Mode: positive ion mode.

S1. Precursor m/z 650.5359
- abundant, > 30 %: 264.269 [C18H34N+]
- less abundant, 10–30 %: 265.272 / 337.274 [C21H37O3+]
- low abundance, ≤ 10 %: 67.055 [C5H7+] / 81.070 [C6H9+] / 93.070 [C7H9+] / 95.086 [C7H11+] / 109.101 [C8H13+] / 182.832 / 191.222 / 252.269 [C17H34N+] / 282.280 [C18H36NO+] / 319.183 / 371.448
ID: Tentative composition C39H72NO6+. Confidence 0.75. Observed at 7.7 min.

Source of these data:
Sample origin: Homo sapiens
MS platform: Q Exactive
Run details: material: human milk
